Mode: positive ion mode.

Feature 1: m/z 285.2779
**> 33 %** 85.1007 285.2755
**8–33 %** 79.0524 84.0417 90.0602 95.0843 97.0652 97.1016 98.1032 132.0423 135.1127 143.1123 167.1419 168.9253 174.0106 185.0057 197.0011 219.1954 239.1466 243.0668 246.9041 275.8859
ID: Tentative composition C18H37O2+. Some main peaks are unassigned, so the spectrum may be mixed. RT 1.0 min.

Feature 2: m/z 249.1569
**> 33 %** 136.0717 [C6H11NNaO+]
**8–33 %** 131.0453 [C7H8NaO+] 137.0749 153.0058 155.9812 198.1428 199.0976 209.9124 218.0686 232.1049 242.9301
**≤ 8 %** 206.0184
ID: Tentative composition C12H22N2NaO2+. Another ion of the same compound would help confirm this. RT 1.1 min.

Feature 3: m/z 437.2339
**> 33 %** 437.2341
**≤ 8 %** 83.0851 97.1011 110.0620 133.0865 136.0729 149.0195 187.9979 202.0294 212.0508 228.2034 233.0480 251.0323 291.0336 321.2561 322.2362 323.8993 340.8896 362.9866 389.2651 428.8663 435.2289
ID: Tentative composition C18H38NaO10+. Another ion of the same compound would help confirm this. RT 1.3 min.

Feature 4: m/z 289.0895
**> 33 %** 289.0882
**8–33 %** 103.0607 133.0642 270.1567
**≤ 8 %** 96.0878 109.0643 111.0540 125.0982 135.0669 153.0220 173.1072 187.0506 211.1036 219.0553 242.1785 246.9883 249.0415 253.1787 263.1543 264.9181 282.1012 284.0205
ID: By mass alone: 111.0540 C5H7N2O+, 109.0643 C7H9O+. RT 1.7 min.

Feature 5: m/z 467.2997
**> 33 %** 89.0581 111.0800 [C7H11O+] 133.0852 395.2566 [C26H35O3+ (loss of H8O4)] 413.2682 [C26H37O4+ (loss of 3 H2O)] 431.2811 467.3008 [C26H43O7+ (precursor)]
**8–33 %** 80.0547 85.0642 [C5H9O+] 87.0448 102.0674 107.0838 119.0870 143.0846 [C11H11+] 145.1001 [C11H13+] 169.1010 [C13H13+] 177.1115 396.2570 414.2708 449.2891 [C26H41O6+ (loss of H2O)] 450.2917 465.2323
ID: Tentative composition C26H43O7+. RT 3.0 min.

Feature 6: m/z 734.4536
**> 33 %** 215.1278 [C11H19O4+] 734.4527 [C33H68NO16+ (precursor)]
**8–33 %** 89.0589 [C4H9O2+] 125.0958 [C8H13O+] 133.0847 [C6H13O3+] 177.1116 [C8H17O4+] 216.1324 259.1531 [C13H23O5+] 303.1834 699.4142 [C33H63O15+ (loss of H2O + NH3)] 717.4373 718.4262
**≤ 8 %** 107.0707 [C4H11O3+] 175.0960 [C8H15O4+] 221.1418 241.1421 [C13H21O4+] 265.1631 [C12H25O6+] 347.2018 391.2340 435.2596 479.2842 611.3677
ID: Likely formula C33H64O16 ([M+NH4]+, ion C33H68NO16+). RT 3.1 min.
Ranked candidates for C33H64O16 [M+NH4]+: O=C(O)CCCCCCCC(=O)OCCOCCOCCOCCOCCOCCOCCOCCOCCOCCOCCOCCO (in silico): 19% | other: 81%

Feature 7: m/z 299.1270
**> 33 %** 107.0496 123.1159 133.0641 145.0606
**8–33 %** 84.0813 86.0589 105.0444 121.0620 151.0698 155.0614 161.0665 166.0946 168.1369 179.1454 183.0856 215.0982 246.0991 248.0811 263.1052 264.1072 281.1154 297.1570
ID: Mass differences fit H2O to 281.1154, 2 H2O to 263.1052. By mass alone: 105.0444 C6H5N2+, 86.0589 C4H8NO+. RT 3.1 min.

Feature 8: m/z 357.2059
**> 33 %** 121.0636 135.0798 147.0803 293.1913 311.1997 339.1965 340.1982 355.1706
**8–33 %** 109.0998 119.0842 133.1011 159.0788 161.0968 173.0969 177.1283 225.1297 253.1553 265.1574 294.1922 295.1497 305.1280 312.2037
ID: Tentative composition C22H29O4+. A better scan would help confirm this. RT 3.2 min.

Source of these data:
Source: Homo sapiens
MS platform: maXis
Method: maXis QTOF LC-MS
Study: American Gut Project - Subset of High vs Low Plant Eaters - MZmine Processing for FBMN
